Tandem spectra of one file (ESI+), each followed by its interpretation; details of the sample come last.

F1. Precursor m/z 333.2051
123.0462;96|133.1072;97|144.1261;105|147.0885;99|150.0615;105|175.0770;94 "C11H11O2+ loss of C9H18O2"|189.0871;94|193.0825;111|213.0880;126|223.1082;136|241.1187;108|241.1974;102 "C18H25+ loss of C2H4O4"|254.1217;103|269.1822;142|269.1879;193 "C19H25O+ loss of CH2O2 + H2O"|279.1721;118 "C20H23O+ loss of 3 H2O"|297.1856;1000 "C20H25O2+ loss of 2 H2O"|297.2282;144
Likely formula C20H28O4 ([M+H]+, ion C20H29O4+). Elutes at 2.9 min.

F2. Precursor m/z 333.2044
81.0704;258 "C6H9+"|105.0708;262 "C8H9+"|107.0826;468|121.1012;174 "C9H13+"|123.1199;183|133.0644;291 "C9H9O+"|137.1299;230|147.0824;292|151.1107;201 "C10H15O+ loss of C10H14O3"|159.0781;167|161.0613;235|161.1275;160|163.0448;229|171.1157;151 "C13H15+ loss of C7H14O4"|189.0879;174|227.1059;148|269.1918;523 "C19H25O+ loss of CH2O2 + H2O"|297.1861;1000 "C20H25O2+ loss of 2 H2O"
Likely formula C20H28O4 ([M+H]+, ion C20H29O4+). Elutes at 3.4 min.

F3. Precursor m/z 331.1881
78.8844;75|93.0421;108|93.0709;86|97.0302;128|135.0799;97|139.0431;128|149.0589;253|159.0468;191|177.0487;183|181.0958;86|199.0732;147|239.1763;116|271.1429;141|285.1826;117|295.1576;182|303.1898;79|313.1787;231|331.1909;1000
Precursor loses H2O to 313.1787, CH2O2 to 285.1826. Small ions: 93.0709 C7H9+. Formula: undetermined. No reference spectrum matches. Elutes at 3.5 min.

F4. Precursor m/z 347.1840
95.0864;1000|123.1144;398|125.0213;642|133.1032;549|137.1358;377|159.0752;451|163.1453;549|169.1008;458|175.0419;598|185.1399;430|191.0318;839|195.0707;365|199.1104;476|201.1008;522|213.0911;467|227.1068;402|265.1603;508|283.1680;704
Tentative composition C20H27O5+. Elutes at 3.8 min.

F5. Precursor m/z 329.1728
95.0831;315|133.0981;315|135.0429;249 "C8H7O2+ loss of C12H18O2"|147.1171;266 "C11H15+ loss of C9H10O4"|163.0403;1000 "C9H7O3+ loss of C11H18O"|171.1261;276|175.0419;372|183.1109;333|187.0749;330 "C12H11O2+ loss of C8H14O2"|191.0321;828 "C10H7O4+ loss of C10H18"|201.0909;320 "C13H13O2+ loss of C7H12O2"|231.1020;249 "C14H15O3+ loss of C6H10O"|243.1017;259 "C15H15O3+ loss of C5H10O"|245.0814;249 "C14H13O4+ loss of C6H12"|293.1557;301 "C20H21O2+ loss of 2 H2O"|301.1723;342|311.1562;448|329.1720;426 "C20H25O4+ precursor"
Likely formula C20H24O4 ([M+H]+, ion C20H25O4+). Elutes at 3.8 min.

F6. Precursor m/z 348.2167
121.1010;207 "C9H13+"|123.1136;273|157.0659;241 "C11H9O+ loss of C9H21NO3"|171.0792;394 "C12H11O+ loss of C8H19NO3"|185.0580;164 "C12H9O2+ loss of C8H21NO2"|187.0711;202|197.0576;325|199.0755;483|211.0683;254|217.0860;1000 "C13H13O3+ loss of C7H17NO"|225.0887;262|229.0894;145|243.0991;379|257.1854;197|285.1846;411 "C19H25O2+ loss of CH5NO2"|295.1661;156 "C20H23O2+ loss of 2 H2O + NH3"|313.1796;724 "C20H25O3+ loss of H2O + NH3"|331.1851;367
Tentative composition C20H30NO4+. Elutes at 3.9 min.

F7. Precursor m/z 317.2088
81.0690;178 "C6H9+"|123.1161;451 "C9H15+ loss of C11H14O3"|133.0632;259 "C9H9O+ loss of C11H20O2"|135.1119;154|145.1010;151 "C11H13+ loss of C9H16O3"|157.1024;224 "C12H13+ loss of C8H16O3"|159.1128;200|161.0577;437 "C10H9O2+ loss of C10H20O"|163.0707;281|169.1010;359 "C13H13+ loss of C7H16O3"|171.1169;156 "C13H15+ loss of C7H14O3"|179.0710;461 "C10H11O3+ loss of C10H18"|215.1071;256 "C14H15O2+ loss of C6H14O"|229.1261;210|253.1941;176 "C19H25+ loss of CH2O2 + H2O"|271.2062;202 "C19H27O+ loss of CH2O2"|299.1927;207|317.2125;1000 "C20H29O3+ precursor"
Likely formula C20H28O3 ([M+H]+, ion C20H29O3+). Elutes at 4.4 min.

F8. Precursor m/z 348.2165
95.0844;59 "C7H11+"|105.0695;257 "C8H9+"|119.0846;85 "C9H11+"|133.1014;65 "C10H13+"|147.0426;56 "C9H7O2+"|147.1171;35|161.1323;48 "C12H17+ loss of C8H13NO4"|173.1328;67 "C13H17+ loss of C7H13NO4"|175.0375;187 "C10H7O3+ loss of C10H23NO"|175.1483;1000 "C13H19+ loss of C7H11NO4"|176.1550;65|177.1632;61 "C13H21+ loss of C7H9NO4"|189.0535;35|267.1722;62 "C19H23O+ loss of CH7NO3"|285.1819;62 "C19H25O2+ loss of CH5NO2"|295.1690;213 "C20H23O2+ loss of 2 H2O + NH3"|313.1766;250 "C20H25O3+ loss of H2O + NH3"|331.1882;48 "C20H27O4+ loss of NH3"
Likely formula C20H26O4 ([M+NH4]+, ion C20H30NO4+). Elutes at 4.9 min.

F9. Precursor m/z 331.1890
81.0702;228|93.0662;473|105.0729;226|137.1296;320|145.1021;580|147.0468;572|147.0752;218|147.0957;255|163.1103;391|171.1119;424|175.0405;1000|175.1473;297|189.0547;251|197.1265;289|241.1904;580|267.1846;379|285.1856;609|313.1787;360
Ion formula C20H27O4+; adduct and structure open. Some main peaks are unassigned, so the spectrum may be mixed. Elutes at 5.0 min.

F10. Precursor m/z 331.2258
83.0191;35|107.0863;52 "C8H11+"|119.0894;51|123.1173;58 "C9H15+"|133.0632;725 "C9H9O+ loss of C12H22O2"|147.0803;161 "C10H11O+ loss of C11H20O2"|149.0936;36|159.0770;75|161.0568;1000|175.0747;115 "C11H11O2+ loss of C10H20O"|187.1429;40|193.0840;214 "C11H13O3+ loss of C10H18"|207.1059;76|212.0788;31|215.1556;42|225.1508;31|271.1999;192|299.2024;31
Likely formula C21H30O3 ([M+H]+, ion C21H31O3+). This scan alone may not settle the call. Elutes at 5.2 min.

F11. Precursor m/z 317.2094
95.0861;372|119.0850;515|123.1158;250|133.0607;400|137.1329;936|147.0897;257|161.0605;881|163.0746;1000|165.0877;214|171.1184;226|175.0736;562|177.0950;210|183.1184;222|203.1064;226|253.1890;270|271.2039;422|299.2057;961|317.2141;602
Probably not a sample metabolite as such: calcium adduct ion, CaC17H34ONa+. Elutes at 5.4 min.

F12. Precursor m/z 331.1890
107.0854;742 "C8H11+"|143.0866;733 "C11H11+ loss of C9H16O4"|145.0998;492 "C11H13+ loss of C9H14O4"|149.0921;442|159.0835;622|161.0950;661 "C11H13O+ loss of C9H14O3"|169.1044;433|171.1152;678 "C13H15+ loss of C7H12O4"|173.1306;469 "C13H17+ loss of C7H10O4"|175.1135;419|177.0876;453|185.1318;978 "C14H17+ loss of C6H10O4"|187.1092;628 "C13H15O+ loss of C7H12O3"|189.0900;467 "C12H13O2+ loss of C8H14O2"|203.1445;997 "C14H19O+ loss of C6H8O3"|221.1176;850 "C13H17O3+ loss of C7H10O"|225.1272;469 "C16H17O+ loss of C4H10O3"|229.1550;1000
Tentative composition C20H27O4+. Elutes at 5.6 min.

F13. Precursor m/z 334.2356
105.0648;93|133.0626;956|135.1141;90|135.1221;109|145.0950;88|147.0806;139 "C10H11O+ loss of C10H21NO2"|161.0603;1000 "C10H9O2+ loss of C10H23NO"|175.1047;288|177.0958;106|179.0686;448 "C10H11O3+ loss of C10H21N"|189.1236;567|193.0859;178 "C11H13O3+ loss of C9H19N"|201.1261;139 "C14H17O+ loss of C6H15NO2"|213.1213;117|217.1150;92|271.2023;300 "C19H27O+ loss of CH5NO2"|299.1977;376 "C20H27O2+ loss of H2O + NH3"|317.2107;580 "C20H29O3+ loss of NH3"
Likely formula C20H28O3 ([M+NH4]+, ion C20H32NO3+). Elutes at 5.7 min.

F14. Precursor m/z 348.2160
95.0851;543 "C7H11+"|135.0463;443|137.1352;597|149.0587;309 "C9H9O2+ loss of C11H21NO2"|161.0603;292 "C10H9O2+ loss of C10H21NO2"|163.0394;559 "C9H7O3+ loss of C11H23NO"|165.0522;303|175.0392;265 "C10H7O3+ loss of C10H23NO"|177.0529;229 "C10H9O3+ loss of C10H21NO"|191.0754;235|192.0629;230 "C10H10NO3+ loss of C10H20O"|193.0506;236 "C10H9O4+ loss of C10H21N"|203.1036;430|231.0984;380 "C14H15O3+ loss of C6H15NO"|285.1814;263 "C19H25O2+ loss of CH5NO2"|295.1641;486|313.1780;549 "C20H25O3+ loss of H2O + NH3"|331.1893;1000 "C20H27O4+ loss of NH3"
Tentative composition C20H30NO4+. Elutes at 6.0 min.

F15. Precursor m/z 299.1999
83.0853;49 "C6H11+"|95.0858;85 "C7H11+"|97.1050;73|133.0638;123 "C9H9O+ loss of C11H18O"|137.1329;132 "C10H17+ loss of C10H10O2"|147.1149;52 "C11H15+ loss of C9H12O2"|149.0544;66|161.0592;1000 "C10H9O2+ loss of C10H18"|163.0751;69 "C10H11O2+ loss of C10H16"|175.0769;130 "C11H11O2+ loss of C9H16"|175.1080;49|177.0881;43|197.1322;51 "C15H17+ loss of C5H10O2"|201.0852;99|215.1007;47|217.1205;130 "C14H17O2+ loss of C6H10"|229.1215;81 "C15H17O2+ loss of C5H10"|299.1976;565 "C20H27O2+ precursor"
Tentative composition C20H27O2+. Elutes at 6.3 min.

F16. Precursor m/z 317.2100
95.0878;54|137.1302;124|161.0581;267 "C10H9O2+ loss of C10H20O"|163.0790;31|175.0746;76 "C11H11O2+ loss of C9H18O"|189.1199;39|217.1210;98 "C14H17O2+ loss of C6H12O"|229.1191;36|231.1362;31|271.2018;46|299.2000;1000 "C20H27O2+ loss of H2O"
Likely formula C20H28O3 ([M+H]+, ion C20H29O3+). Elutes at 6.4 min.

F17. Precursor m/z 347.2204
109.1026;133 "C8H13+"|121.0660;167 "C8H9O+"|123.1159;136 "C9H15+"|147.0803;230 "C10H11O+"|149.0598;287 "C9H9O2+ loss of C12H22O2"|161.0582;374 "C10H9O2+ loss of C11H22O2"|175.0710;678|177.0535;1000 "C10H9O3+ loss of C11H22O"|185.1021;117|187.0707;133|199.0795;116|201.0948;184|213.0924;307|215.1078;250 "C14H15O2+ loss of C7H16O2"|227.1059;191|241.1189;228|297.1812;581 "C20H25O2+ loss of CH6O2"|315.1940;229 "C20H27O3+ loss of CH4O"
Tentative composition C21H31O4+. Elutes at 6.6 min.

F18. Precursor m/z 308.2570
105.0682;93 "C8H9+"|109.1005;107 "C8H13+ loss of C11H21NO2"|113.0579;187 "C6H9O2+ loss of C13H25N"|123.1196;79|133.1000;113 "C10H13+ loss of C9H21NO2"|135.1201;124|147.1270;81|149.1346;206|175.1533;74|185.1313;177|189.1254;83|199.1551;74|215.1811;139 "C16H23+ loss of C3H11NO2"|229.1964;1000 "C17H25+ loss of C2H9NO2"|255.2096;346 "C19H27+ loss of 2 H2O + NH3"|263.2357;80 "C18H31O+ loss of CH3NO"|273.2236;595 "C19H29O+ loss of H2O + NH3"|291.2258;75
Likely formula C19H30O2 ([M+NH4]+, ion C19H34NO2+). Elutes at 6.8 min.

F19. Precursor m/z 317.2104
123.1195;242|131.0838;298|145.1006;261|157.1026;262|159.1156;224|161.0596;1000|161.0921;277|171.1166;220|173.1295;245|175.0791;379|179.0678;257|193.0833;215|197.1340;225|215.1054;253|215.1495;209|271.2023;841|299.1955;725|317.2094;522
Probably not a sample metabolite as such: calcium adduct ion, CaC17H34ONa+. Elutes at 7.0 min.

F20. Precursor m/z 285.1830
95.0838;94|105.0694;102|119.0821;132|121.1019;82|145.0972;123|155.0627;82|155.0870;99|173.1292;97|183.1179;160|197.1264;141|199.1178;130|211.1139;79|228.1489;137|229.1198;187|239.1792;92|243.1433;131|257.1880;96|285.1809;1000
Tentative composition C19H25O2+. Elutes at 7.0 min.

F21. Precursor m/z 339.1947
93.0718;307|143.0862;247 "C11H11+ loss of C11H16O3"|169.1036;361|175.0766;260 "C11H11O2+ loss of C11H16O"|179.0833;203 "C14H11+ loss of C8H16O3"|181.0979;285|183.0870;202|185.0934;209|194.1092;181|195.1139;575|197.0940;403 "C14H13O+ loss of C8H14O2"|209.0985;171|209.1339;603 "C16H17+ loss of C6H10O3"|221.1313;192 "C17H17+ loss of C5H10O3"|223.1073;188|237.1249;1000 "C17H17O+ loss of C5H10O2"|251.1766;817 "C19H23+ loss of C3H4O3"|279.1721;460 "C20H23O+ loss of C2H4O2"
Tentative composition C22H27O3+. Elutes at 7.1 min.

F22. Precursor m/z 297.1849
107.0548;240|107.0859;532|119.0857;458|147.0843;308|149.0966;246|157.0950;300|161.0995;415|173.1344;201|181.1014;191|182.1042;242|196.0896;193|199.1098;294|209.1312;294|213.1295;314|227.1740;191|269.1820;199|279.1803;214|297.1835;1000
Tentative composition C20H25O2+. Elutes at 7.1 min.

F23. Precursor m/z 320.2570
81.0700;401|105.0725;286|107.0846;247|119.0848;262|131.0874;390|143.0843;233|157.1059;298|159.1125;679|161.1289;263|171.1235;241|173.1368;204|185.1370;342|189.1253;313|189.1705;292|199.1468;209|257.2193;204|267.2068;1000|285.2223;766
Ion formula C20H34NO2+; adduct and structure open. Some main peaks are unassigned, so the spectrum may be mixed. Elutes at 7.1 min.

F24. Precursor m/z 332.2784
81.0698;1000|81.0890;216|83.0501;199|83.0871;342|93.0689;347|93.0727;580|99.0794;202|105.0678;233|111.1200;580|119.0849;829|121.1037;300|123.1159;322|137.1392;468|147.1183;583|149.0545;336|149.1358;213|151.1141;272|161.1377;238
Small ions: 83.0871 C6H11+. Tentative formulas, best first: C18H38NO4+ 0.39. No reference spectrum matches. Elutes at 7.2 min.

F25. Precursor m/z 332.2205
95.0854;73 "C7H11+"|107.0852;55 "C8H11+"|137.1287;43|149.0599;160 "C9H9O2+ loss of C11H21NO"|163.0368;39|173.0597;32|177.0551;179 "C10H9O3+ loss of C10H21N"|191.0713;41 "C11H11O3+ loss of C9H19N"|297.1906;30|315.0594;31|315.1936;1000 "C20H27O3+ loss of NH3"|315.2737;39|316.1958;71
Likely formula C20H26O3 ([M+NH4]+, ion C20H30NO3+). Elutes at 7.6 min.

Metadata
Species: Euphorbia abdelkuri
Acquired on: Maxis II q-TOF
Preparation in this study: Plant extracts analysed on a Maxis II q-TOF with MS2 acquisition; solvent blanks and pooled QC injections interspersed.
Project: Various plant parts
